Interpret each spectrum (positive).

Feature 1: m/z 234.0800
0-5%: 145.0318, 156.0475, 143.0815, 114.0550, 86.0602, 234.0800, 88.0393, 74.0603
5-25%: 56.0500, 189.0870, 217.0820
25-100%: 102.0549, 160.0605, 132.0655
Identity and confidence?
Ranked ion formulas (unconfirmed): C9H16NO4S+, score 0.67. If right, neutral C9H15NO4S, [M+H]+. Assuming C9H16NO4S+: peaks explained: 160.0605 C6H10NO4+, 156.0475 C7H10NOS+, 145.0318 C6H9O2S+, 132.0655 C5H10NO3+, 102.0549 C4H8NO2+, 56.0500 C3H6N+. Retention time: 0.8 min.

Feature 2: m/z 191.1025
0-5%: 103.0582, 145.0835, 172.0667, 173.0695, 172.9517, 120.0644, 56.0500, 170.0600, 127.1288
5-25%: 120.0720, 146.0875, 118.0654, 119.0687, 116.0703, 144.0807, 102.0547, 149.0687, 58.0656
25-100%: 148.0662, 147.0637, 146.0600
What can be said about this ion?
Best ion formula, uncertain: C7H15N2O4+. This spectrum alone may not be enough to confirm it. Much of the strong signal is not assigned to this ion. Retention time: 0.9 min.

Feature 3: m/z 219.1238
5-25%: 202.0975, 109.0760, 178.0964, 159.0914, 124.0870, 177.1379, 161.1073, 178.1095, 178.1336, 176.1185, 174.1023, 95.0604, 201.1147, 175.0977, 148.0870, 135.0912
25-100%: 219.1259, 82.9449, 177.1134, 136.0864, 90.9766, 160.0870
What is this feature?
Neutral losses: NH3 to 202.0975, C2H2O to 177.1134, HNCO to 176.1185, CH3NO to 174.1023. Fragments with one fitting formula: 174.1023 C10H12N3+, 161.1073 C10H13N2+, 160.0870 C9H10N3+, 159.0914 C10H11N2+, 148.0870 C8H10N3+, 136.0864 C7H10N3+, 135.0912 C8H11N2+, 124.0870 C6H10N3+, 109.0760 C6H9N2+, 95.0604 C5H7N2+. Retention time: 11.8 min.

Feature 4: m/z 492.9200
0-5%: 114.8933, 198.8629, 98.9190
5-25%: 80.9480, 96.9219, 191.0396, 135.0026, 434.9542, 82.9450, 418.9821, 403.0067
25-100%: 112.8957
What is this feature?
Reads as inorganic or metal-containing ion. Retention time: 0.3 min.

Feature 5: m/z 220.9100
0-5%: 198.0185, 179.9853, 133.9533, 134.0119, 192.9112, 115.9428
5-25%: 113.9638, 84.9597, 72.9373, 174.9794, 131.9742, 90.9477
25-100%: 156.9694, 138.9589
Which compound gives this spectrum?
Reads as inorganic or metal-containing ion. Retention time: 12.1 min.

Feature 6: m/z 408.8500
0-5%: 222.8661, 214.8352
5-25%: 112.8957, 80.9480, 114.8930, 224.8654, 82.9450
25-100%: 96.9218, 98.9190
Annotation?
Reads as inorganic or metal-containing ion. Retention time: 0.2 min.

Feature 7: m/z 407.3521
5-25%: 95.0852 [C7H11+], 109.1014 [C8H13+], 81.0701 [C6H9+], 119.0852 [C9H11+], 305.9288, 123.1176 [C9H15+], 98.1116, 212.9209, 266.0305, 98.9997, 121.1007 [C9H13+], 147.1162 [C11H15+], 103.8795, 78.8822, 57.0706 [C4H9+]
25-100%: 389.3420 [C26H45O2+ (H2O lost)]
Which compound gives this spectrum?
Ion C26H47O3+, likely [M+H]+ of C26H46O3; structure open. Retention time: 7.5 min.
Ranked candidates for C26H46O3 [M+H]+: 15-(3,4-dimethyl-5-pentylfuran-2-yl)-pentadecanoic acid, CCCCCc1oc(CCCCCCCCCCCCCCC(=O)O)c(C)c1C, p=0.37 | 15-(5-hexyl-4-methylfuran-2-yl)pentadecanoic acid, CCCCCCc1oc(CCCCCCCCCCCCCCC(=O)O)cc1C, p=0.06 | 5,5-dimethyl-2-octadecanoylcyclohexane-1,3-dione, CCCCCCCCCCCCCCCCCC(=O)C1C(=O)CC(C)(C)CC1=O, p=0.05 | 15-(5-heptylfuran-2-yl)pentadecanoic acid, CCCCCCCc1ccc(CCCCCCCCCCCCCCC(=O)O)o1, p=0.04 | none of these, p=0.48

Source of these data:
Organism or sample type: Homo sapiens
MS platform: Q Exactive
Study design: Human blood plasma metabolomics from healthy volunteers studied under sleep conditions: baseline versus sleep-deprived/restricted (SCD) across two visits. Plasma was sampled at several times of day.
Material: blood plasma
Clinical group: sleep deprivation
Extract: methanol-water (4:1)
Sampling clock time: 11:15
Method: C18 positive mode Q Exactive
Time: Visit1
Data set: ONR Primary - Human-Plasma
Accession: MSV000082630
